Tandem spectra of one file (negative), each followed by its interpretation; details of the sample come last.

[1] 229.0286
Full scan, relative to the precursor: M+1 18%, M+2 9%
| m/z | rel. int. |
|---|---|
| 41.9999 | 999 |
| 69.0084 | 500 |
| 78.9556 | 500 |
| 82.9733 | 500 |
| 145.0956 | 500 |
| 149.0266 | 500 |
Composition C8H9N2O4S-; not identified further. Another ion of the same compound would help confirm this. RT 6.3 min.

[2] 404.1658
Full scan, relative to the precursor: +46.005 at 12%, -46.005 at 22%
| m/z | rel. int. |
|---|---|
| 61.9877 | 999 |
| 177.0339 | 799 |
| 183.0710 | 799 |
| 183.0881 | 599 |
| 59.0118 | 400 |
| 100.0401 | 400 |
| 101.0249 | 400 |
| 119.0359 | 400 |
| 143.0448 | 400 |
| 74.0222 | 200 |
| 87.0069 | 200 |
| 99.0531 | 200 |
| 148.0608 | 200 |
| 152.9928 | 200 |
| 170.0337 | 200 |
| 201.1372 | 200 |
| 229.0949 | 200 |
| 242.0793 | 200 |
Tentative composition C16H26N3O9-. Another ion of the same compound would help confirm this. RT 6.3 min.
Peak assignments: m/z 183.0881 C6H15O6-; m/z 148.0608 C5H10NO4-; m/z 143.0448 C5H7N2O3-; m/z 119.0359 C4H7O4-; m/z 101.0249 C4H5O3-; m/z 100.0401 C4H6NO2-

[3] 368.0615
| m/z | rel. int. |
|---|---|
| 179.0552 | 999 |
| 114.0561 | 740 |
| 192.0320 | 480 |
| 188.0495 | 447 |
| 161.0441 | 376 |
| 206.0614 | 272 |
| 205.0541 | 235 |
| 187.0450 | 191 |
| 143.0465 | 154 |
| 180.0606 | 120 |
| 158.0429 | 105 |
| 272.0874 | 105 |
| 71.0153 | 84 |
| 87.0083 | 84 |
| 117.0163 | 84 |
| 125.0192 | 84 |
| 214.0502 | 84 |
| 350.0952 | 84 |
Small ions: 114.0561 C5H8NO2-, 87.0083 C3H3O3-. No confident formula. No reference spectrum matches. RT 6.4 min.

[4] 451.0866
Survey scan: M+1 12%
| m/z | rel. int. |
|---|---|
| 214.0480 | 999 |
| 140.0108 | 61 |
Tentative composition C10H26N2NaO12P2-. Another ion of the same compound would help confirm this. RT 6.4 min.

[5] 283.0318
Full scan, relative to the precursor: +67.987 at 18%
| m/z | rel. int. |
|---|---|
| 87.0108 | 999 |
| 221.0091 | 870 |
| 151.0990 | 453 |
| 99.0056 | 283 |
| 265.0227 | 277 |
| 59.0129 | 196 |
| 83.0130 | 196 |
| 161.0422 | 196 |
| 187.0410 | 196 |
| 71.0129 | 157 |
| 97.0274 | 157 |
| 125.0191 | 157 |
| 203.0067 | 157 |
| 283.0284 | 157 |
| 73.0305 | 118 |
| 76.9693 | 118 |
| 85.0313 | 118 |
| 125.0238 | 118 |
Small ions: 73.0305 C3H5O2-, 71.0129 C3H3O2-, 59.0129 C2H3O2-. No confident formula. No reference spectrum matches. RT 6.3 min.

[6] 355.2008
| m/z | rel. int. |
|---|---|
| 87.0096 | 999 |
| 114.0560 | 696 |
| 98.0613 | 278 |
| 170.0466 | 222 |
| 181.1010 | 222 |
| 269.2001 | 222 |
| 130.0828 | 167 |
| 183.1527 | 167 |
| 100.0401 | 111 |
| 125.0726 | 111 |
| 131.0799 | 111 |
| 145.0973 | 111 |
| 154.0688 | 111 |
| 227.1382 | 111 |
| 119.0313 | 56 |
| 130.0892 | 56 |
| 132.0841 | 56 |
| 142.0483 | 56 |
Tentative composition C16H27N4O5-. This scan alone may not settle the call. RT 6.3 min.
Peak assignments: m/z 227.1382 C11H19N2O3-; m/z 181.1010 C14H13-; m/z 170.0466 C7H8NO4-; m/z 145.0973 C6H13N2O2-; m/z 125.0726 C6H9N2O-; m/z 114.0560 C5H8NO2-; m/z 100.0401 C4H6NO2-; m/z 98.0613 C5H8NO-; m/z 87.0096 C3H3O3-

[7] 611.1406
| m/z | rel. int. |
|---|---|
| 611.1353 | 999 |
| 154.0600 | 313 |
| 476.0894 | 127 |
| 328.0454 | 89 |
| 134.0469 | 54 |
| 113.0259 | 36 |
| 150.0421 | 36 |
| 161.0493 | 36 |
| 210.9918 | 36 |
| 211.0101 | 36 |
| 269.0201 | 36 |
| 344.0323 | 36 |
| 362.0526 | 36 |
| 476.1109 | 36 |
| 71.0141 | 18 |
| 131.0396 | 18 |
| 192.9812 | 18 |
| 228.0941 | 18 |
Ion C20H24N10O11P-, likely [M-H]- of C20H25N10O11P; structure open. This scan alone may not settle the call. RT 6.4 min.
Peak assignments: m/z 611.1353 C20H24N10O11P- (precursor); m/z 210.9918 C7H4N2O4P-; m/z 150.0421 C5H4N5O-; m/z 71.0141 C3H3O2-
Chance of each structure for C20H25N10O11P [M-H]-: Nc1nc2c(ncn2C2OC(CO)C(OP(=O)(O)OCC3OC(n4cnc5c(N)ncnc54)C(O)C3O)C2O)c(=O)[nH]1 17%; Nc1nc2c(ncn2C2OC(COP(=O)(O)OC3C(CO)OC(n4cnc5c(N)ncnc54)C3O)C(O)C2O)c(=O)[nH]1 13%; Nc1nc2c(ncn2C2OC(CO)C(O)C2OP(=O)(O)OCC2OC(n3cnc4c(N)ncnc43)C(O)C2O)c(=O)[nH]1 11%; Nc1nc2c(ncn2C2OC(COP(=O)(O)OCC3OC(n4cnc5c(N)ncnc54)C(O)C3O)C(O)C2O)c(=O)[nH]1 3%; not listed 56%

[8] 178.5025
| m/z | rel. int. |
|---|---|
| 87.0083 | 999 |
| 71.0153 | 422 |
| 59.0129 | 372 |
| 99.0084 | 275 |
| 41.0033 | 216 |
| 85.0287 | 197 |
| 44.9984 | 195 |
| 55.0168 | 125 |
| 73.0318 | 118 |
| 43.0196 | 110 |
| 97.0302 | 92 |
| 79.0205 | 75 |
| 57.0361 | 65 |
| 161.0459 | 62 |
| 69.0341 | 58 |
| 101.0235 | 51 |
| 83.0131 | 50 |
No confident formula. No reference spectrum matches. The spectrum may be mixed. RT 6.4 min.

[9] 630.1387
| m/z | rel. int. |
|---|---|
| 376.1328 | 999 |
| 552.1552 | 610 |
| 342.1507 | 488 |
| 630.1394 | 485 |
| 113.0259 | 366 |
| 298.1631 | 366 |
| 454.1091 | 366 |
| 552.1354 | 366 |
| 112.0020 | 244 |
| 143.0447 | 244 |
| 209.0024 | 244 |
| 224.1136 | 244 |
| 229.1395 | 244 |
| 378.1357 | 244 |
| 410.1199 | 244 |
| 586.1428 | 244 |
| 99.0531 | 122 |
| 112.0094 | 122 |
Mass differences fit C6H8O6 to 454.1091. Small ions: 143.0447 C5H7N2O3-. No confident formula. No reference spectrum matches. RT 6.3 min.

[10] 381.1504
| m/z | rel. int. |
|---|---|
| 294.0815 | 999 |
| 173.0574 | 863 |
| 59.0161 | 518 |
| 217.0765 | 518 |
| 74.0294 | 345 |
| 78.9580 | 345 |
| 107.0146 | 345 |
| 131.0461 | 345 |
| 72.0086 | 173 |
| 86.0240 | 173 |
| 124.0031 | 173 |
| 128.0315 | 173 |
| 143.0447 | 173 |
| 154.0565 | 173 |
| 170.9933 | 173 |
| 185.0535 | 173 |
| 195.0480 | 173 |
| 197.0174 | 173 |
Small ions: 143.0447 C5H7N2O3-, 86.0240 C3H4NO2-, 72.0086 C2H2NO2-. No confident formula. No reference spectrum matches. The spectrum may be mixed. RT 6.3 min.

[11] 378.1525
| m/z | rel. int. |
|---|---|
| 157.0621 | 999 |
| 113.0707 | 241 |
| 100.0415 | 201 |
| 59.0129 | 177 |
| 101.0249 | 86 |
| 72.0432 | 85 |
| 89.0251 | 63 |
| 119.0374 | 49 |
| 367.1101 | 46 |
Tentative composition C14H24N3O9-. RT 6.3 min.
Peak assignments: m/z 157.0621 C6H9N2O3-; m/z 113.0707 C5H9N2O-; m/z 101.0249 C4H5O3-; m/z 100.0415 C4H6NO2-; m/z 89.0251 C3H5O3-; m/z 59.0129 C2H3O2-
Chance of each structure for C14H25N3O9 [M-H]-: CC(=O)NC1C(OCC(N)C(=O)NC(C)C(=O)O)OC(CO)C(O)C1O (in silico) 9%; CC(=O)NC1C(OCC(NC(=O)C(C)N)C(=O)O)OC(CO)C(O)C1O (in silico) 4%; not listed 87%

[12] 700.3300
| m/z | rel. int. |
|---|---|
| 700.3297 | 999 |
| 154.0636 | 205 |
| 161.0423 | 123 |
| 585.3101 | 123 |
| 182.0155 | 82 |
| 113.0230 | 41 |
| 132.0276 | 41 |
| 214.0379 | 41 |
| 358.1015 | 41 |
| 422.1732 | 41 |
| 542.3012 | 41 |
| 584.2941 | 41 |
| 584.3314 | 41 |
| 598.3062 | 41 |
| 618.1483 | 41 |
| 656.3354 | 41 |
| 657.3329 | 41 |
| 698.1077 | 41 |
Mass differences fit CO2 to 656.3354. No confident formula. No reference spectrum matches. RT 6.4 min.

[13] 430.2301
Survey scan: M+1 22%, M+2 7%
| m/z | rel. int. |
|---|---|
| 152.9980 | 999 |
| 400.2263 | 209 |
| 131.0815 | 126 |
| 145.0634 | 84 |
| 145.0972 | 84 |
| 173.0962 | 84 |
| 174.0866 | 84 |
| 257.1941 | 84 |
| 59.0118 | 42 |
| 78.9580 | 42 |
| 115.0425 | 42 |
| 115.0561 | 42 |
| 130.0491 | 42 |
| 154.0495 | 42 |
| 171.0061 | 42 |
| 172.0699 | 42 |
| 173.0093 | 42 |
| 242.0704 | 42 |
Small ions: 174.0866 C6H12N3O3-, 145.0972 C6H13N2O2-, 131.0815 C5H11N2O2-. No confident formula. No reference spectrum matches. RT 6.3 min.

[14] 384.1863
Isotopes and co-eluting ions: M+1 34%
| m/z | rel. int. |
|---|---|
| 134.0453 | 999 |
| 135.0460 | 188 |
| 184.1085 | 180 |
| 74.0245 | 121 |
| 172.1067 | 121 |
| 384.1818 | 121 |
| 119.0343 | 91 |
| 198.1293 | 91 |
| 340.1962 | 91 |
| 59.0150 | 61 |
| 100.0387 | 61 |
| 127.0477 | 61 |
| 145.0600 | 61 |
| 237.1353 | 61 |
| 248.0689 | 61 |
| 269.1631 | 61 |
Small ions: 74.0245 C2H4NO2-, 59.0150 C2H3O2-. No confident formula. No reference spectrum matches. RT 6.3 min.

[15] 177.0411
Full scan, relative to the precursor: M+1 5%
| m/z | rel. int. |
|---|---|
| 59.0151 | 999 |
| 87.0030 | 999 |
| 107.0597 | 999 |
Composition C6H9O6-; not identified further. Another ion of the same compound would help confirm this. Some main peaks are unassigned, so the spectrum may be mixed. RT 6.4 min.

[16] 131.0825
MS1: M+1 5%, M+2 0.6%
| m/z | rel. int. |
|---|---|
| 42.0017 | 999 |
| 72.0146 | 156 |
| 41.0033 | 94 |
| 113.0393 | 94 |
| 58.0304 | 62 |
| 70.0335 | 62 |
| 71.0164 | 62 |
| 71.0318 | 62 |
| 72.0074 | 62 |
Composition C5H11N2O2-; not identified further. This scan alone may not settle the call. Some main peaks are unassigned, so the spectrum may be mixed. RT 6.4 min.

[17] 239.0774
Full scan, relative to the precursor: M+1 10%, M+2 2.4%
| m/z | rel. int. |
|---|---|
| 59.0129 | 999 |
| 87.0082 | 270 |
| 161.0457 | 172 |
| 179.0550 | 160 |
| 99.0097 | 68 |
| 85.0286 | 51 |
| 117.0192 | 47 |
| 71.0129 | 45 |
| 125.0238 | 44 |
[M+CH3COO]- of C6H12O6; probably myo-Inositol, OC1C(O)C(O)C(O)C(O)C1O or a near isomer. RT 6.4 min.
Peak assignments: m/z 179.0550 C6H11O6- loss of C2H4O2; m/z 161.0457 C6H9O5- loss of C2H6O3; m/z 125.0238 C6H5O3-; m/z 117.0192 C4H5O4-; m/z 99.0097 C4H3O3-; m/z 87.0082 C3H3O3-; m/z 85.0286 C4H5O2-; m/z 71.0129 C3H3O2-; m/z 59.0129 C2H3O2-
Chance of each structure for C6H12O6 [M+CH3COO]-: myo-Inositol, OC1C(O)C(O)C(O)C(O)C1O 71%; not listed 29%

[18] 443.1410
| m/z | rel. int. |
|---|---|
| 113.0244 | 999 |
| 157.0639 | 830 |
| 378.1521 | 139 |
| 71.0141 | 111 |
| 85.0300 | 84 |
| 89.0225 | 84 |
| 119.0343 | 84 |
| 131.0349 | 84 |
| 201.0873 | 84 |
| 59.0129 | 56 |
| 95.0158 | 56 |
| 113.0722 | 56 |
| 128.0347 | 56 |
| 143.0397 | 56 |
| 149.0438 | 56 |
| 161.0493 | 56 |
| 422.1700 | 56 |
Tentative composition C16H27O14-. This scan alone may not settle the call. RT 6.3 min.
Peak assignments: m/z 131.0349 C5H7O4-; m/z 119.0343 C4H7O4-; m/z 113.0244 C5H5O3-; m/z 85.0300 C4H5O2-; m/z 71.0141 C3H3O2-; m/z 59.0129 C2H3O2-
Chance of each structure for C16H28O14 [M-H]-: OCC1OC(O)C(O)C(OC2OCC(O)C(OC3OCC(O)C(O)C3O)C2O)C1O 12%; OCC1OC(O)C(OC2OCC(O)C(O)C2O)C(O)C1OC1OCC(O)C(O)C1O 6%; not listed 82%

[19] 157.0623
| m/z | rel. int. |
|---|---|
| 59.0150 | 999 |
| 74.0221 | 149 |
Ion C6H9N2O3-, likely [M-H]- of C6H10N2O3; structure open. The spectrum may be mixed. RT 6.3 min.
Peak assignments: m/z 59.0150 C2H3O2- loss of C4H6N2O

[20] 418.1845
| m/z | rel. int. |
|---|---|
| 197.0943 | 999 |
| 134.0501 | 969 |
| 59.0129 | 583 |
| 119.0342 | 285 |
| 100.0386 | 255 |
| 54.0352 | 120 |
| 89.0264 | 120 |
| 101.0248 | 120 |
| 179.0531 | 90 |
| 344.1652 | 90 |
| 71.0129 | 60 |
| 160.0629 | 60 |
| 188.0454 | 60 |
Ion C17H28N3O9-, likely [M-H]- of C17H29N3O9; structure open. RT 6.3 min.
Peak assignments: m/z 197.0943 C9H13N2O3-; m/z 188.0454 C9H6N3O2-; m/z 119.0342 C4H7O4-; m/z 101.0248 C4H5O3-; m/z 71.0129 C3H3O2-; m/z 59.0129 C2H3O2-; m/z 54.0352 C3H4N-
Chance of each structure for C17H29N3O9 [M-H]-: CC(=O)NC1C(OC(C)C(N)C(=O)N2CCCC2C(=O)O)OC(CO)C(O)C1O (in silico) 11%; CC(=O)NC1C(OC(C)C(NC(=O)C2CCCN2)C(=O)O)OC(CO)C(O)C1O (in silico) 7%; not listed 82%

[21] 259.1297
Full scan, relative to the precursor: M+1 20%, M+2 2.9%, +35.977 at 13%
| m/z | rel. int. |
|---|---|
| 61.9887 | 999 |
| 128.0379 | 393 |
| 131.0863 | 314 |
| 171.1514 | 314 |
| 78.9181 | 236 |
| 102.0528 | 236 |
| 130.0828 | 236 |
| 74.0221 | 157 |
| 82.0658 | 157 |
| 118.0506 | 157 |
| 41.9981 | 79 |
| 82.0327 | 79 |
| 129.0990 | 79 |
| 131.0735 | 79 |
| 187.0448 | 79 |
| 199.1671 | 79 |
Tentative composition C11H19N2O5-. Class: Carboxylic acids and derivatives. This scan alone may not settle the call. RT 6.3 min.
Peak assignments: m/z 171.1514 C9H19N2O- loss of C2O4; m/z 131.0863 C10H11-; m/z 118.0506 C4H8NO3-; m/z 82.0658 C5H8N-; m/z 41.9981 CNO-

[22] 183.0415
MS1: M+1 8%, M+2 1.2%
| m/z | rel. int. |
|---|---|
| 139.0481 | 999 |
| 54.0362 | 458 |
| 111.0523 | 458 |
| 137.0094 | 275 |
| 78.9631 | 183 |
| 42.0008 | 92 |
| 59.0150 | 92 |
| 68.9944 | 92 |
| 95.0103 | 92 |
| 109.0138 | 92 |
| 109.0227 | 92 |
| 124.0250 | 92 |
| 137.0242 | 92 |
Tentative composition C7H7N2O4-. This scan alone may not settle the call. RT 6.3 min.

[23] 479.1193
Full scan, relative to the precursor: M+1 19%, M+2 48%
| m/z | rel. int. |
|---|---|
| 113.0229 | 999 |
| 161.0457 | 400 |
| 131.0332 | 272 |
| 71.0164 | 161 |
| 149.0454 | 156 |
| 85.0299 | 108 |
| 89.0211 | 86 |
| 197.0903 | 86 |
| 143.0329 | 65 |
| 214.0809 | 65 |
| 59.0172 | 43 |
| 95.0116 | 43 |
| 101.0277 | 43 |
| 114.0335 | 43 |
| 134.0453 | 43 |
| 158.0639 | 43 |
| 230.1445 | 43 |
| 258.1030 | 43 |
Tentative composition C16H28ClO14-. Another ion of the same compound would help confirm this. RT 6.3 min.
Peak assignments: m/z 161.0457 C6H9O5-; m/z 149.0454 C5H9O5-; m/z 113.0229 C5H5O3-; m/z 85.0299 C4H5O2-

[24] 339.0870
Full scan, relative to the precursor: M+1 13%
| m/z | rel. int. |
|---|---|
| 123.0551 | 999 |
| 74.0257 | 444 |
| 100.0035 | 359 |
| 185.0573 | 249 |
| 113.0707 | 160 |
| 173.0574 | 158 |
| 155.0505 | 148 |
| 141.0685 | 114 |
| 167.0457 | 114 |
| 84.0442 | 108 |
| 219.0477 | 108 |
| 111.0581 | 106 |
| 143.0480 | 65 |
Small ions: 100.0035 C3H2NO3-, 74.0257 C2H4NO2-. No confident formula. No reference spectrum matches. RT 6.4 min.

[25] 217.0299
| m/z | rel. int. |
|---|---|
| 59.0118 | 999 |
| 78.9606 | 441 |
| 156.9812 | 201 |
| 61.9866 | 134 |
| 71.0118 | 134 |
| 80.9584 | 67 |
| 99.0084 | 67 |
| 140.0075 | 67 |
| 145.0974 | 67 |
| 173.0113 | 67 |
Small ions: 99.0084 C4H3O3-. No confident formula. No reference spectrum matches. RT 6.4 min.

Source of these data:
Source: Homo sapiens
Mass spectrometer: ABI Sciex 6600 TripleTOF
Run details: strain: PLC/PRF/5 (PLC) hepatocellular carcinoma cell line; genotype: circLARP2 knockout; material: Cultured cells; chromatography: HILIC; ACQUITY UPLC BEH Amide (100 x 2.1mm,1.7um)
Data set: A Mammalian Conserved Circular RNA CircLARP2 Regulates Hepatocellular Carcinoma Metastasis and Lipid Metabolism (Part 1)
